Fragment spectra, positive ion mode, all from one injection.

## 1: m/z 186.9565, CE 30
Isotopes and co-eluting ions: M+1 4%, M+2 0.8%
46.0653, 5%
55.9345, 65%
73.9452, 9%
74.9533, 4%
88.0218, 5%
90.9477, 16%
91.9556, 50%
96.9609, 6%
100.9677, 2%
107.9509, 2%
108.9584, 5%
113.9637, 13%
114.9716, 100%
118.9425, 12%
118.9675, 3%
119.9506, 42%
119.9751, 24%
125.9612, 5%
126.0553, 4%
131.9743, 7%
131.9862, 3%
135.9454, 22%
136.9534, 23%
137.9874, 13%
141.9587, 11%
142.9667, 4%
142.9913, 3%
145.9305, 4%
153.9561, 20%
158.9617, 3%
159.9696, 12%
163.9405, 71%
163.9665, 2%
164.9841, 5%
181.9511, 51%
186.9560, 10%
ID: Likely inorganic or metal-containing ion. RT = 102 s

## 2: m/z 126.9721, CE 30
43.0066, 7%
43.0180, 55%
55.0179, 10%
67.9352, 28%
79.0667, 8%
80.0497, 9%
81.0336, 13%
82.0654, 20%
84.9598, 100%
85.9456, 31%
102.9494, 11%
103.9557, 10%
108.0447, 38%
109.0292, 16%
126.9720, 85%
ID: Likely inorganic or metal-containing ion. The spectrum may be mixed. RT = 103 s

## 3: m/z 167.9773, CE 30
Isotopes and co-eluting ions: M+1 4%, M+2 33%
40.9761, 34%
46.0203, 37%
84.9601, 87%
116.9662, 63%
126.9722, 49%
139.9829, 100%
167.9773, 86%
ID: Likely inorganic or metal-containing ion. RT = 103 s

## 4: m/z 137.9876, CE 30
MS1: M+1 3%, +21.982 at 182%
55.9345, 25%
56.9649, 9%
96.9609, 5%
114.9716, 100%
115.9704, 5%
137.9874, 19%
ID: Likely inorganic or metal-containing ion. RT = 103 s

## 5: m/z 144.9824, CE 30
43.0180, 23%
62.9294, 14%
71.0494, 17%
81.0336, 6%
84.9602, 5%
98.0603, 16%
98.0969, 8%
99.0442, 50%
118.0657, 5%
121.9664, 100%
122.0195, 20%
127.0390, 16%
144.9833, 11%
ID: Likely inorganic or metal-containing ion. This scan alone may not settle the call. The spectrum may be mixed. RT = 103 s

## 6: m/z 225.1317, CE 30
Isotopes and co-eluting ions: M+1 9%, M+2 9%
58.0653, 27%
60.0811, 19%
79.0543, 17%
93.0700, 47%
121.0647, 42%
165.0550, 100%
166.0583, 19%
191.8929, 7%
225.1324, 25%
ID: Ion formula C12H18NO3+; adduct and structure open. The selected precursor is its M+1 isotope peak. RT = 103 s

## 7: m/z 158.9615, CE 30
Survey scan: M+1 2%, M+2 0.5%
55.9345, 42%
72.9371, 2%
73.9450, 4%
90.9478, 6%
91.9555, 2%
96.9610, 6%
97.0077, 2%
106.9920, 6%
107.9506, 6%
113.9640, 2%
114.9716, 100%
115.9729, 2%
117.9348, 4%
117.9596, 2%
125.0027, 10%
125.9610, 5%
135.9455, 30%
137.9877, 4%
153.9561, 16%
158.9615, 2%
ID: Likely inorganic or metal-containing ion. RT = 103 s

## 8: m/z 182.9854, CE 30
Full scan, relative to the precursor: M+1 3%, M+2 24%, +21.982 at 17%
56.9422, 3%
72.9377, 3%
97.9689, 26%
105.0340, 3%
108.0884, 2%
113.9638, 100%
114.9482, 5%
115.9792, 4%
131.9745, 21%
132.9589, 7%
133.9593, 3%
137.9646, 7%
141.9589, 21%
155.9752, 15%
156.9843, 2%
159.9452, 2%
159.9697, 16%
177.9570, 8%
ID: Likely inorganic or metal-containing ion. RT = 103 s

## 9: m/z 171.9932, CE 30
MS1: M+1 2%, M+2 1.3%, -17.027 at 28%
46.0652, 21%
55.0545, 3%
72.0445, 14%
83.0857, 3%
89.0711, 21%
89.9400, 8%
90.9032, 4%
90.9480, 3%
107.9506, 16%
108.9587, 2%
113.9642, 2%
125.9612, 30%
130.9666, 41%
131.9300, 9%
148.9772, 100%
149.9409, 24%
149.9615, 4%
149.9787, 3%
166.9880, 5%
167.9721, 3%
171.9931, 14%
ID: Likely inorganic or metal-containing ion. RT = 103 s

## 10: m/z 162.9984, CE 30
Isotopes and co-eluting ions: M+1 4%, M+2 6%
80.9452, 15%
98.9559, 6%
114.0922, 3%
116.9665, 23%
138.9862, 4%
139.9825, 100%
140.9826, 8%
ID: Likely inorganic or metal-containing ion. RT = 103 s

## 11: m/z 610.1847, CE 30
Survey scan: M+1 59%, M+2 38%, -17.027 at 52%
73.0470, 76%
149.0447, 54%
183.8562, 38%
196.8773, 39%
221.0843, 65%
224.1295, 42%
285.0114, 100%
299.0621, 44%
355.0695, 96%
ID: Likely siloxane background ion. RT = 103 s

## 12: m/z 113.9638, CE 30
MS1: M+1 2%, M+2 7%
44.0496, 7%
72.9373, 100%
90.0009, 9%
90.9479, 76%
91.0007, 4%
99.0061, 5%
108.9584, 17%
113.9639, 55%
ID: Probably not a sample metabolite as such: iron adduct ion, FeC2H4NO+. RT = 104 s

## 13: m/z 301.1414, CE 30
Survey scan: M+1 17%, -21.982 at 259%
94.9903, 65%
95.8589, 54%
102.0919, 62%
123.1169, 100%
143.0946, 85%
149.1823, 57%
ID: Ion formula C16H22NaO4+; adduct and structure open. Another ion of the same compound would help confirm this. Much of the strong signal is not assigned to this ion. RT = 104 s

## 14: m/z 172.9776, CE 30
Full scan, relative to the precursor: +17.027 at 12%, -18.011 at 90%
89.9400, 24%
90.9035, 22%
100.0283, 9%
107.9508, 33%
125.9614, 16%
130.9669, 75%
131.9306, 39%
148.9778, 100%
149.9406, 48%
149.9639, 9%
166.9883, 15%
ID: Likely inorganic or metal-containing ion. RT = 104 s

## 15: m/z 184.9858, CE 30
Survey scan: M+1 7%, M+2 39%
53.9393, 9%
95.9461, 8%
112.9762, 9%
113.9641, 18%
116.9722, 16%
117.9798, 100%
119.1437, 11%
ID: Likely inorganic or metal-containing ion. RT = 104 s

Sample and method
Source: Thermus thermophilus
Acquired on: Thermo Orbitrap Exploris 120
Material: sterilized milk culture
Strain: isolate AR1
Method: positive ion mode
Group: thermophile
Treatment: thermophilic isolate inoculated, 55 C for 48 hours
This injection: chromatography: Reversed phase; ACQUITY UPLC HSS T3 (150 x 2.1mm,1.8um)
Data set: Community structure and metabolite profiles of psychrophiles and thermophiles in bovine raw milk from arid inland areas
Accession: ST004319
